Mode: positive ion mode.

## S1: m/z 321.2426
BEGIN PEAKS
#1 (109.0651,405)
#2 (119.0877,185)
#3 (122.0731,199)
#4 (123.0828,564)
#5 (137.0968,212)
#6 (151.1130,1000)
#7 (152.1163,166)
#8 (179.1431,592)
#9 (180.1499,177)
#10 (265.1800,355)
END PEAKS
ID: Ion C20H33O3+, likely [M+H]+ of C20H32O3; structure open. Retention time: 6.4 min.

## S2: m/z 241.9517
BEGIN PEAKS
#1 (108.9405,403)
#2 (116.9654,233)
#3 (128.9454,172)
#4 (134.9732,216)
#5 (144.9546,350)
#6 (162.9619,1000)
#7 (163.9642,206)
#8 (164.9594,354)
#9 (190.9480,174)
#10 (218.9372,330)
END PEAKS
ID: Likely inorganic or metal-containing ion. (p = 0.65). Retention time: 0.2 min.

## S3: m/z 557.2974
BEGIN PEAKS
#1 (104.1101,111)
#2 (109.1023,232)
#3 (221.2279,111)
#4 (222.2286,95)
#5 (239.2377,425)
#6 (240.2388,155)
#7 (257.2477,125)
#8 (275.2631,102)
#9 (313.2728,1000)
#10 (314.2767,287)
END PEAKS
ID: A weak lead: SQMG 16:0, C25H48O11S, [M+H]+. (p = 0.52). Retention time: 6.6 min.
Peak assignments: m/z 239.2377 C16H31O+ | m/z 257.2477 C16H33O2+ | m/z 313.2728 C19H37O3+

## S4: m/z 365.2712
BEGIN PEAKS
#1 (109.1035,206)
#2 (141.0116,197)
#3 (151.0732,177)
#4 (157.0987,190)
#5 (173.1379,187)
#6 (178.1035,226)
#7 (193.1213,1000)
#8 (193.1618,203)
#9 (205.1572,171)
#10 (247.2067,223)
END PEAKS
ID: Not annotated. Retention time: 7.6 min.

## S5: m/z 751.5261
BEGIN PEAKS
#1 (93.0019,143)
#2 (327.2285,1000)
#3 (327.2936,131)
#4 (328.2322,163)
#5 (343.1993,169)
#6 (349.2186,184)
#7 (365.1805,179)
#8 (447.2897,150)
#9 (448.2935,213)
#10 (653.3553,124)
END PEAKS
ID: No annotation. Retention time: 7.8 min.

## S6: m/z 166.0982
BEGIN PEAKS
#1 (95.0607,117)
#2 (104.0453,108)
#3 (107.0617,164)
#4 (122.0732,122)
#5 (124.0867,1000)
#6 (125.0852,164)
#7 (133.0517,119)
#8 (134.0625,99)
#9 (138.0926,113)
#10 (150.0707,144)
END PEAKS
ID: Neutral losses: C2H2O to 124.0867. Low-mass fragments fit 124.0867 C6H10N3+, 95.0607 C5H7N2+. Retention time: 10.5 min.

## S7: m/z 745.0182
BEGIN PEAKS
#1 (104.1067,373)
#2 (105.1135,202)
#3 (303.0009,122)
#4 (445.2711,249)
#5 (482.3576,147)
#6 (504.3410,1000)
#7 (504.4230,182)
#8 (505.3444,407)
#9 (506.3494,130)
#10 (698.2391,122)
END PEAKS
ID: Low-mass fragments fit 105.1135 C3H13N4+, 104.1067 C5H14NO+. Often a marker: 104.1067 (choline); isomers are possible. Retention time: 6.6 min.

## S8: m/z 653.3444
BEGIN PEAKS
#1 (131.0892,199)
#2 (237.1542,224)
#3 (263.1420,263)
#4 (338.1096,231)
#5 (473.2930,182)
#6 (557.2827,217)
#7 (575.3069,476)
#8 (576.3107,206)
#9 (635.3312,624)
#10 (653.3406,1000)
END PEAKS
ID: Unknown. Retention time: 7.5 min.

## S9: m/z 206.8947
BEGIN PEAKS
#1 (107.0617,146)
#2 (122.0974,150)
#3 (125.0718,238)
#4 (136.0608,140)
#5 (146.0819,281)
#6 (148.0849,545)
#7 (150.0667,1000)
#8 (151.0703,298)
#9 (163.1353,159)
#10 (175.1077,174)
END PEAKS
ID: No confident match or formula. Retention time: 11.2 min.

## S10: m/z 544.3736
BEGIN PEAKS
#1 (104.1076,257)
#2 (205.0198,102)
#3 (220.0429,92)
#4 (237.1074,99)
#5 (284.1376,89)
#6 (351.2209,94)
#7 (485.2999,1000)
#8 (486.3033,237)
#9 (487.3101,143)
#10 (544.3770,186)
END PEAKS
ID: A weak lead: LPC O-19:1, C27H56NO6P, [M+Na]+. (p = 0.58). Retention time: 7.7 min.
Peak assignments: m/z 104.1076 C5H14NO+ | m/z 284.1376 C12H24NNaO3P+ | m/z 485.2999 C24H47NaO6P+ loss of C3H9N | m/z 544.3770 precursor

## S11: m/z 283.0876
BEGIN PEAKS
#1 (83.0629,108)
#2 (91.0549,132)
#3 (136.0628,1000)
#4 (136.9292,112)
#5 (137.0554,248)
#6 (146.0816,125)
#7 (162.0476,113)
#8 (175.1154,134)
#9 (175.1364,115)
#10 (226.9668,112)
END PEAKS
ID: Low-mass fragments fit 91.0549 C7H7+. Retention time: 2.5 min.

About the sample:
Species named by the depositors: Porites
Mass spectrometer: maXis
Method: maXis QTOF
Title: Coral Interface Metabolomics
